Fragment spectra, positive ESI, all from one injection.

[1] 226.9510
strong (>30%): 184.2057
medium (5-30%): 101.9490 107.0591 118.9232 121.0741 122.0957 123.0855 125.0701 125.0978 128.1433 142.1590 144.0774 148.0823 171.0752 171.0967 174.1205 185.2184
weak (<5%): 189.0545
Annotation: Unknown. It comes off at 12.2 min.

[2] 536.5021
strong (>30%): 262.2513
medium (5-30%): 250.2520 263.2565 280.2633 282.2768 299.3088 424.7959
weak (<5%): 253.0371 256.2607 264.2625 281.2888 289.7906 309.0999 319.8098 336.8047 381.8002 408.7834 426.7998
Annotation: Ion formula probably C34H66NO3+. A better scan would help confirm this. It comes off at 9.4 min.

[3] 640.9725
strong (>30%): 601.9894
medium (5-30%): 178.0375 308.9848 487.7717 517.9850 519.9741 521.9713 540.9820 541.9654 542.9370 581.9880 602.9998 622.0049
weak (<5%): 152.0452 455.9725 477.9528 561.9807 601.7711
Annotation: Reads as inorganic or metal-containing ion. Confidence 0.65. It comes off at 14.0 min.

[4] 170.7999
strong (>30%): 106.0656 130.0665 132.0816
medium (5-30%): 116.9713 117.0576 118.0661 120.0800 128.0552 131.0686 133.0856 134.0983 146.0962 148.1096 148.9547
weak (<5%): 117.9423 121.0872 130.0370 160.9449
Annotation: Unknown. It comes off at 12.4 min.

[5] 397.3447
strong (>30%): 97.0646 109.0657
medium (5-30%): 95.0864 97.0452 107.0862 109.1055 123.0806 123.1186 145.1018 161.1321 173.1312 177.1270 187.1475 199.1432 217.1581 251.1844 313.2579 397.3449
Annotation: Fragments with one fitting formula: 161.1321 C12H17+, 145.1018 C11H13+, 123.0806 C8H11O+, 107.0862 C8H11+, 97.0646 C6H9O+. It comes off at 9.1 min.

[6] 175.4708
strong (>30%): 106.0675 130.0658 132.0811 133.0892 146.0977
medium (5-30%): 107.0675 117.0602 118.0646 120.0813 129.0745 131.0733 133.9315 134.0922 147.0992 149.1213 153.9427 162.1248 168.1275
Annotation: Not annotated. It comes off at 12.3 min.

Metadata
Study organism: Coral
Acquired on: Q Exactive
Study: Coral Organelles
Tags: Coral, non-targted metabolomics
Repository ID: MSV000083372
